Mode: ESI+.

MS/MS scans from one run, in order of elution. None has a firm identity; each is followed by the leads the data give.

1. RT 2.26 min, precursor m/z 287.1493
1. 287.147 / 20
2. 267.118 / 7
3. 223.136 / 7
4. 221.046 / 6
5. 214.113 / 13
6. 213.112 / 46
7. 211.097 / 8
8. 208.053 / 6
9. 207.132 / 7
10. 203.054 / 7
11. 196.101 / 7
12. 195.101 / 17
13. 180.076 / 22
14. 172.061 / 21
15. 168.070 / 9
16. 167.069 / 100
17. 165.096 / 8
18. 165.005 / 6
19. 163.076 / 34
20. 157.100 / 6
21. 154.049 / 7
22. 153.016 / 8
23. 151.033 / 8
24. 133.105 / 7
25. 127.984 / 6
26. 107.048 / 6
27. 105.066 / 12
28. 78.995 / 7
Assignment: Ion formula probably C14H23O6+. This scan alone may not settle the call. Some main peaks are unassigned, so the spectrum may be mixed.

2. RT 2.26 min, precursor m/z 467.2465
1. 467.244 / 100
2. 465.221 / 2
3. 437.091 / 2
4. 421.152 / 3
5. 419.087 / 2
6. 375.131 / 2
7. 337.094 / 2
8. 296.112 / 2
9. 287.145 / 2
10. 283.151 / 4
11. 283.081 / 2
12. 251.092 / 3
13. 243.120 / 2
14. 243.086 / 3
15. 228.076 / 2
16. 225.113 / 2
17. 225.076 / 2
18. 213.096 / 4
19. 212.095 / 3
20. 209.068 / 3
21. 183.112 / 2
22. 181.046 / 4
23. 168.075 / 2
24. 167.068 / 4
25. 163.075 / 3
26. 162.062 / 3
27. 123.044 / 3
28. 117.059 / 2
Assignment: Ion formula probably C19H40NaO11+. Another ion of the same compound would help confirm this.

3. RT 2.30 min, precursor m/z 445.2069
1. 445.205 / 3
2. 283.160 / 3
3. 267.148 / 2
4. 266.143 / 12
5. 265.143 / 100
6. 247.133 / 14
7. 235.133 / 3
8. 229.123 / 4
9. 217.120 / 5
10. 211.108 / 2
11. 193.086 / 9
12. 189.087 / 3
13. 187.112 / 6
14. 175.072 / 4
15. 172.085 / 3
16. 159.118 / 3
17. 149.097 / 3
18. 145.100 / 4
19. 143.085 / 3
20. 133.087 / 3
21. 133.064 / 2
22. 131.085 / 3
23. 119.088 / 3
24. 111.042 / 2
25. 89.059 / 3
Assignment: Tentatively dihydrophaseic acid 4-O-glucoside, CC(C=CC1(O)C2(C)COC1(C)CC(OC1OC(CO)C(O)C(O)C1O)C2)=CC(=O)O or a related isomer (C21H32O10, [M+H]+). Class: Prenol lipids.
Annotated peaks: 145.100 = C11H13+; 187.112 = C13H15O+; 247.133 = C15H19O3+; 265.143 = C15H21O4+; 445.205 = C21H33O10+ (precursor)
Chance of each structure for C21H32O10 [M+H]+: 69% dihydrophaseic acid 4-O-glucoside, CC(C=CC1(O)C2(C)COC1(C)CC(OC1OC(CO)C(O)C(O)C1O)C2)=CC(=O)O; 9% CC1C2(OC3OC(CO)C(O)C(O)C3O)CC34CC(=O)OC3(CC(O)C4C)C1(C)CO2; 22% not listed

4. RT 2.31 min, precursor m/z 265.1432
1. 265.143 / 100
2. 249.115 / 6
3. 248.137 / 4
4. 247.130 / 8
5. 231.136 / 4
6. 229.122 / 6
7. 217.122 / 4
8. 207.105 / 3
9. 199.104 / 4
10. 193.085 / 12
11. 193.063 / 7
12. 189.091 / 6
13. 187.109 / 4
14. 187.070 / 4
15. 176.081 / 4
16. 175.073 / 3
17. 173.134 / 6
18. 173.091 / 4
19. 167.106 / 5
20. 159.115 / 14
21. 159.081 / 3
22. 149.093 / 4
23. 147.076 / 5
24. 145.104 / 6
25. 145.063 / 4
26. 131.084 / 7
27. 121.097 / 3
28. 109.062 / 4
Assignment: The ion is C15H21O4+.

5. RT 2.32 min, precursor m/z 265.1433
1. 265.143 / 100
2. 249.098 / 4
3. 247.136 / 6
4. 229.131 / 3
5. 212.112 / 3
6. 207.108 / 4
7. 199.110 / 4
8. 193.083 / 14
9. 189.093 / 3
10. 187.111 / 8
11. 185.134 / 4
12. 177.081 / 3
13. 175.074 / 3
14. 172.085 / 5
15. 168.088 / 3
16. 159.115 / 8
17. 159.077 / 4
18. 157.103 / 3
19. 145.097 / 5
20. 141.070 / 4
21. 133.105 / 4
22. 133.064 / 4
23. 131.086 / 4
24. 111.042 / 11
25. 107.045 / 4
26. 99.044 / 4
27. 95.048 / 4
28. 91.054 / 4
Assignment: The ion is C15H21O4+.

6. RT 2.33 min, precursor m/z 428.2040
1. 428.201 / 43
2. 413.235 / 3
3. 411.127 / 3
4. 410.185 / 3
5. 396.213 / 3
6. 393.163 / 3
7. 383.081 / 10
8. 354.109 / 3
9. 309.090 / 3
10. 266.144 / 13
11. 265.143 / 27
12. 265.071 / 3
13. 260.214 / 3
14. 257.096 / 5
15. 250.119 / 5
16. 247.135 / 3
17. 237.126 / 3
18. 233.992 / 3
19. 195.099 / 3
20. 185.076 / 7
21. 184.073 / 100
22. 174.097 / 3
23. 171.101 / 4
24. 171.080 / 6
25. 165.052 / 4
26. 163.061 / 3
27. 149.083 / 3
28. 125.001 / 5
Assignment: Tentatively the lipid LPC 9:1;O2 (C17H34NO9P, [M+H]+). This scan alone may not settle the call.
Annotated peaks: 171.080 = C12H11O+; 184.073 = C5H15NO4P+; 250.119 = C10H21NO4P+; 265.143 = C15H21O4+; 428.201 = C17H35NO9P+ (precursor)

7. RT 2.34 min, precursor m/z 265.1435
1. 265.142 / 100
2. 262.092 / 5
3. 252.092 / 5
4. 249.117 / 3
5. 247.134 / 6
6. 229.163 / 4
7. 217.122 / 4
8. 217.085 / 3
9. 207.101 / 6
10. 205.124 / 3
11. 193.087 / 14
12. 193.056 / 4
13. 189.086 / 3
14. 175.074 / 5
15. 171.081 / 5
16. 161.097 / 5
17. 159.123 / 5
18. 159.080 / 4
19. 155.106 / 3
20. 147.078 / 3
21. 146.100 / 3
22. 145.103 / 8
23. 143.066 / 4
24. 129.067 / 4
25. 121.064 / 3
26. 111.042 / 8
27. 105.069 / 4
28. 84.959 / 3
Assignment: The ion is C15H21O4+.

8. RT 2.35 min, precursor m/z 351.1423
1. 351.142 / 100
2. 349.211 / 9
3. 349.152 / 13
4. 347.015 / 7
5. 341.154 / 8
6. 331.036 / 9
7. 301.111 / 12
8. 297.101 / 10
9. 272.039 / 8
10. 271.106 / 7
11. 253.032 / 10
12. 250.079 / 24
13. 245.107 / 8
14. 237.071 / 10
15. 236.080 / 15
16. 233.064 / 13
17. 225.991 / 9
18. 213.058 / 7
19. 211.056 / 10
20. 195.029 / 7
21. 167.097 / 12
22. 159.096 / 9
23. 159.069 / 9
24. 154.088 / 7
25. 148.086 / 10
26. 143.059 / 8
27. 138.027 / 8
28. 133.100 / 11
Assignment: Fragments with one fitting formula: 148.086 C8H10N3+, 133.100 C10H13+.
